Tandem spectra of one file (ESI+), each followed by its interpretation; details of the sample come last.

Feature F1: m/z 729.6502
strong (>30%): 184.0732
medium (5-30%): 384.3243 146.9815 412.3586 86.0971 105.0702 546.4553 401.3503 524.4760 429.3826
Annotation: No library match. No confident formula. Small ions: 105.0702 C8H9+, 86.0971 C5H12N+. Eluted at 771 s.

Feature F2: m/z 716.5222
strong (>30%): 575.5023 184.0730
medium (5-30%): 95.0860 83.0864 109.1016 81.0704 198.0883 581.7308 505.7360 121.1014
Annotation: Best ion formula, uncertain: C39H75NO8P+. The call may need more than this one scan. (p = 0.78). Eluted at 747 s.
Fragment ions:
  81.0704: C6H9+
  83.0864: C6H11+
  95.0860: C7H11+
  109.1016: C8H13+
  121.1014: C9H13+
  184.0730: C9H12O4+•

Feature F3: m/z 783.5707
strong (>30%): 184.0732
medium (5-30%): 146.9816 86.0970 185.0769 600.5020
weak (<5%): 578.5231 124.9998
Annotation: Composition C42H82NNaO8P+; not identified further. Likely class: Glycerophospholipids. What was isolated is the M+1 isotope of that ion. (p = 0.91). Eluted at 778 s.

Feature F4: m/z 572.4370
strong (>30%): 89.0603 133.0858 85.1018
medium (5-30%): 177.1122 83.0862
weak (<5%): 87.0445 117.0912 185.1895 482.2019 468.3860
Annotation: [M+NH4]+ of C28H58O10; a weak lead is CCCCCCCCCCOCCOCCOCCOCCOCCOCCOCCOCCOCCO or something close to it. Likely class: Organooxygen compounds. (p = 0.52). Eluted at 759 s.
Fragment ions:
  83.0862: C6H11+
  85.1018: C6H13+
  87.0445: C4H7O2+
  89.0603: C4H9O2+
  117.0912: C6H13O2+
  133.0858: C6H13O3+
  177.1122: C8H17O4+
Possible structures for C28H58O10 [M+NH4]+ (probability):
  CCCCCCCCCCOCCOCCOCCOCCOCCOCCOCCOCCOCCO 0.32
  CC(C)CCCCCCCOCCOCCOCCOCCOCCOCCOCCOCCOCCO 0.04
  not listed 0.64

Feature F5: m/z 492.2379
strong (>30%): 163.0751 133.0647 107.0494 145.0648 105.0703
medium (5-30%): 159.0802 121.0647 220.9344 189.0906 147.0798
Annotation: Likely formula C29H30O6 ([M+NH4]+, ion C29H34NO6+). Likely class: Benzene and substituted derivatives. (p = 0.99). Eluted at 776 s.
Fragment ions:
  105.0703: C8H9+
  107.0494: C7H7O+
  121.0647: C8H9O+
  133.0647: C9H9O+
  145.0648: C10H9O+
  159.0802: C11H11O+
  163.0751: C10H11O2+
Possible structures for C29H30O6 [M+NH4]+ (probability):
  c1ccc(OCC2CO2)c(Cc2cccc(Cc3ccccc3OCC3CO3)c2OCC2CO2)c1 0.09
  CC(c1ccc(OCC2CO2)cc1)(c1ccc(OCC2CO2)cc1)c1ccc(OCC2CO2)cc1 0.06
  c1cc(OCC2CO2)ccc1Cc1ccc(Cc2ccc(OCC3CO3)cc2)c(OCC2CO2)c1 0.04
  not listed 0.81

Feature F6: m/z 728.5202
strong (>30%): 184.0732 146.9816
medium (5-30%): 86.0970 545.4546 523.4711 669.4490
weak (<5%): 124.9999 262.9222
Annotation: Best ion formula, uncertain: C38H76NNaO8P+. Likely class: Glycerophospholipids. (p = 0.87). Eluted at 751 s.
Fragment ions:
  86.0970: C5H12N+
  146.9816: C2H5NaO4P+
  523.4711: C31H64NaO4+
  545.4546: C33H62NaO4+ (loss of C5H14NO4P)
  669.4490: C35H67NaO8P+ (loss of C3H9N)

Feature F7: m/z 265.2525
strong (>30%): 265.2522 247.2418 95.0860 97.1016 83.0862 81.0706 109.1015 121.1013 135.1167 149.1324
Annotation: Composition C18H33O+; not identified further. Likely class: Fatty Acyls. (p = 1.00). Eluted at 746 s.
Fragment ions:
  81.0706: C6H9+ (loss of C12H24O)
  83.0862: C6H11+ (loss of C12H22O)
  95.0860: C7H11+ (loss of C11H22O)
  97.1016: C7H13+ (loss of C11H20O)
  109.1015: C8H13+ (loss of C10H20O)
  121.1013: C9H13+ (loss of C9H20O)
  135.1167: C10H15+ (loss of C8H18O)
  149.1324: C11H17+ (loss of C7H16O)
  265.2522: C18H33O+ precursor

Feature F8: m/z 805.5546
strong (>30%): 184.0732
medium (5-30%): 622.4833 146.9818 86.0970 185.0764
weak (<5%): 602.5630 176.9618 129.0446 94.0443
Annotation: Likely the lipid PC 38:7 (C46H78NO8P, [M+H]+). What was isolated is the M+1 isotope of that ion. (p = 0.77). Eluted at 776 s.

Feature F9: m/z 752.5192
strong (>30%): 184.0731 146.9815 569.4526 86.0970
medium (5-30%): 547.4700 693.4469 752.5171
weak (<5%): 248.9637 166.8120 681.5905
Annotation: Best ion formula, uncertain: C40H76NNaO8P+. Likely class: Glycerophospholipids. (p = 0.89). Eluted at 778 s.
Fragment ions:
  86.0970: C5H12N+
  146.9815: C2H5NaO4P+
  547.4700: C33H64NaO4+
  693.4469: C37H67NaO8P+ (loss of C3H9N)
  752.5171: C40H76NNaO8P+ precursor

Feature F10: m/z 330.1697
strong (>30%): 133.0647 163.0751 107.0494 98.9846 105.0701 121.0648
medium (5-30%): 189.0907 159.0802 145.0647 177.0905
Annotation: [M+NH4]+ of C19H20O4; a weak lead is c1cc(OCC2CO2)ccc1Cc1ccc(OCC2CO2)cc1 or something close to it. Likely class: Benzene and substituted derivatives. (p = 0.57). Eluted at 774 s.
Fragment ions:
  105.0701: C8H9+
  107.0494: C7H7O+
  121.0648: C8H9O+
  133.0647: C9H9O+ (loss of C10H15NO3)
  145.0647: C10H9O+ (loss of C9H15NO3)
  159.0802: C11H11O+ (loss of C8H13NO3)
  163.0751: C10H11O2+ (loss of C9H13NO2)
  189.0907: C12H13O2+ (loss of C7H11NO2)
Possible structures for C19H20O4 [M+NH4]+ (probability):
  c1cc(OCC2CO2)ccc1Cc1ccc(OCC2CO2)cc1 0.15
  c1ccc(OCC2CO2)c(Cc2ccccc2OCC2CO2)c1 0.12
  c1ccc(OCC2CO2)c(Cc2ccc(OCC3CO3)cc2)c1 0.07
  not listed 0.66

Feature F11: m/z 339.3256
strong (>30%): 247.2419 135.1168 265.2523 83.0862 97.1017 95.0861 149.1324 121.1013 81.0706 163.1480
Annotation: Composition C22H43O2+; not identified further. Likely class: Fatty Acyls. (p = 1.00). Eluted at 753 s.
Fragment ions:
  81.0706: C6H9+
  83.0862: C6H11+
  95.0861: C7H11+
  97.1017: C7H13+
  121.1013: C9H13+
  135.1168: C10H15+
  149.1324: C11H17+ (loss of C11H26O2)
  163.1480: C12H19+ (loss of C10H24O2)

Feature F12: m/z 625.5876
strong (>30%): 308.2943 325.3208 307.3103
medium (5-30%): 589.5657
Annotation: Best ion formula, uncertain: C38H77N2O4+. This ion alone may not settle the call. Eluted at 738 s.

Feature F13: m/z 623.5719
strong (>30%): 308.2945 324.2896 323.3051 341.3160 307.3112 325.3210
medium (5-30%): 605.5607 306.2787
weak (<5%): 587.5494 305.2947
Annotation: Likely formula C38H74N2O4 ([M+H]+, ion C38H75N2O4+). Eluted at 741 s.

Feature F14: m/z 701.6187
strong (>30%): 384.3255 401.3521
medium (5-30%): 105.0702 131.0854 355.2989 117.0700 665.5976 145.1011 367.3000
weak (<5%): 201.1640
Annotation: Best ion formula, uncertain: C44H81N2O4+. Likely class: Fatty Acyls. (p = 0.67). Eluted at 757 s.
Fragment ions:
  105.0702: C8H9+
  117.0700: C9H9+
  131.0854: C10H11+
  145.1011: C11H13+
  367.3000: C26H39O+
Possible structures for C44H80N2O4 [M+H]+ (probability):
  CCCCCCC(O)CCCCCCCCCCC(=O)NCc1cccc(CNC(=O)CCCCCCCCCCC(O)CCCCCC)c1 0.33
  not listed 0.67

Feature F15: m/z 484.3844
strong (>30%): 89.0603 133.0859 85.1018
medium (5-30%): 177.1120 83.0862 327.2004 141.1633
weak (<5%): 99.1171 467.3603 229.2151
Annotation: [M+NH4]+ of C24H50O8; a weak lead is CCCCCCCCCCOCCOCCOCCOCCOCCOCCOCCO or something close to it. Likely class: Organooxygen compounds. (p = 0.54). Eluted at 764 s.
Fragment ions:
  83.0862: C6H11+
  85.1018: C6H13+
  89.0603: C4H9O2+
  99.1171: C7H15+
  133.0859: C6H13O3+
  141.1633: C10H21+
  177.1120: C8H17O4+
Possible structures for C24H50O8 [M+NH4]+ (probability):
  CCCCCCCCCCOCCOCCOCCOCCOCCOCCOCCO 0.54
  not listed 0.46

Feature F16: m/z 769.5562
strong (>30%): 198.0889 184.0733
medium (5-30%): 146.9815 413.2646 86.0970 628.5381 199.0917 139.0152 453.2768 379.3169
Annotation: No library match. No confident formula. Neutral losses: C2H8NO4P to 628.5381. Small ions: 86.0970 C5H12N+. Eluted at 775 s.

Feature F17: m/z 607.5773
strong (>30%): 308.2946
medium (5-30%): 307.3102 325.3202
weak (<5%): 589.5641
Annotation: Best ion formula, uncertain: C38H75N2O3+. This ion alone may not settle the call. Eluted at 763 s.

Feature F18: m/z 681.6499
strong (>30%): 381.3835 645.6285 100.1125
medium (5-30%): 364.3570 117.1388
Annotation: Composition C42H85N2O4+; not identified further. Eluted at 755 s.

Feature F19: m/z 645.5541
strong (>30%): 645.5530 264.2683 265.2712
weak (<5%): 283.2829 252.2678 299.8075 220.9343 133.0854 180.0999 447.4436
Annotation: Composition C38H74N2NaO4+; not identified further. This ion alone may not settle the call. Eluted at 739 s.

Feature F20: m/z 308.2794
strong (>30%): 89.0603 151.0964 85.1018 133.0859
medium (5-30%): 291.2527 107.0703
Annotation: [M+NH4]+ of C16H34O4; a weak lead is 2-[2-(2-decoxyethoxy)ethoxy]ethanol, CCCCCCCCCCOCCOCCOCCO or something close to it. Likely class: Organooxygen compounds. (p = 0.52). Eluted at 739 s.
Fragment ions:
  85.1018: C6H13+
  107.0703: C4H11O3+
  151.0964: C6H15O4+ (loss of C10H23N)
Possible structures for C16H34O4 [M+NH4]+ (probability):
  2-[2-(2-decoxyethoxy)ethoxy]ethanol, CCCCCCCCCCOCCOCCOCCO 0.44
  2-[2-[2-(8-methylnonoxy)ethoxy]ethoxy]ethanol, CC(C)CCCCCCCOCCOCCOCCO 0.11
  not listed 0.45

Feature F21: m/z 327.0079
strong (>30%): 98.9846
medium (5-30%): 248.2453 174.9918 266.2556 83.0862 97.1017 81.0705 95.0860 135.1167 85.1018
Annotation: Likely formula C9H18Cl3O4P ([M+H]+, ion C9H19Cl3O4P+). Eluted at 749 s.

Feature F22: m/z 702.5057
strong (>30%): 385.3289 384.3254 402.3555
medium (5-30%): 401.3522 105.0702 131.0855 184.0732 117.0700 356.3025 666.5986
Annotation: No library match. No confident formula. Small ions: 131.0855 C10H11+, 117.0700 C9H9+, 105.0702 C8H9+. Eluted at 745 s.

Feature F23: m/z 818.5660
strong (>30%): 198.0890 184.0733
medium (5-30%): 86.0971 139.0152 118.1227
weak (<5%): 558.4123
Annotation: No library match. No confident formula. Small ions: 118.1227 C6H16NO+, 86.0971 C5H12N+. Eluted at 754 s.

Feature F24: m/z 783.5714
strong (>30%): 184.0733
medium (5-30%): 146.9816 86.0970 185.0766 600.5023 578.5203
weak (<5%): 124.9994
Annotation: Best ion formula, uncertain: C42H82NNaO8P+. What was isolated is the M+1 isotope of that ion. (p = 0.74). Eluted at 750 s.

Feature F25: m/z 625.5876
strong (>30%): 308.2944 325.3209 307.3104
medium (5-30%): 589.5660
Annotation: Composition C38H77N2O4+; not identified further. Eluted at 772 s.

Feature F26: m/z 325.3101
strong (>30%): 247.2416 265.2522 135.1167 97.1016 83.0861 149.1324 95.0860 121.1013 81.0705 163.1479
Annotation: Composition C21H41O2+; not identified further. Likely class: Fatty Acyls. (p = 1.00). Eluted at 748 s.
Fragment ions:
  81.0705: C6H9+
  83.0861: C6H11+
  95.0860: C7H11+
  97.1016: C7H13+
  121.1013: C9H13+
  135.1167: C10H15+ (loss of C11H26O2)
  149.1324: C11H17+ (loss of C10H24O2)
  163.1479: C12H19+ (loss of C9H22O2)

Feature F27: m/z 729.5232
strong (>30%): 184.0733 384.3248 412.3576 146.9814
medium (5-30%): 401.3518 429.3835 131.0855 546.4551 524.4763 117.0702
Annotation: Best ion formula, uncertain: C38H76NNaO8P+. Likely class: Glycerophospholipids. What was isolated is the M+1 isotope of that ion. (p = 0.81). Eluted at 743 s.

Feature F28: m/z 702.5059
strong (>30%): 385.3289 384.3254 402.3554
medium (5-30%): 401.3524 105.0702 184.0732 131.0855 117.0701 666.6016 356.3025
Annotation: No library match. No confident formula. Small ions: 131.0855 C10H11+, 117.0701 C9H9+, 105.0702 C8H9+. Eluted at 767 s.

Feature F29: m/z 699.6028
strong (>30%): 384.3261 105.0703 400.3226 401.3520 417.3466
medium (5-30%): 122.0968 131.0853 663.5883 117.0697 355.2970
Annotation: Best ion formula, uncertain: C44H79N2O4+. (p = 0.64). Eluted at 746 s.
Fragment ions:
  105.0703: C8H9+
  117.0697: C9H9+
  122.0968: C8H12N+
  131.0853: C10H11+
  355.2970: C20H39N2O3+
  400.3226: C26H42NO2+
Possible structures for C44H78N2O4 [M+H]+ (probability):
  CCCCCCC(O)CC=CCCCCCCCC(=O)NCc1cccc(CNC(=O)CCCCCCCCCCC(O)CCCCCC)c1 (in silico) 0.15
  not listed 0.85

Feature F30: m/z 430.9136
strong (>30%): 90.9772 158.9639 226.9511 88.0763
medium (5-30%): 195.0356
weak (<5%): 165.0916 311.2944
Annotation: Probably not a sample metabolite as such: salt cluster ion, C6H6O12Na7+. (p = 0.84). Eluted at 741 s.

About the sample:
Sample origin: Homo sapiens
MS platform: Exactive (Thermo Scientific)
Preparation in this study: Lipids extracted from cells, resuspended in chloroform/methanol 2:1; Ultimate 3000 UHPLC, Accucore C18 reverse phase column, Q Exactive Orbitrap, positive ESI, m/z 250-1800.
Run details: extract: chloroform/methanol; material: hepatoma cells; strain: HepG2; treatment: untreated control
Dataset: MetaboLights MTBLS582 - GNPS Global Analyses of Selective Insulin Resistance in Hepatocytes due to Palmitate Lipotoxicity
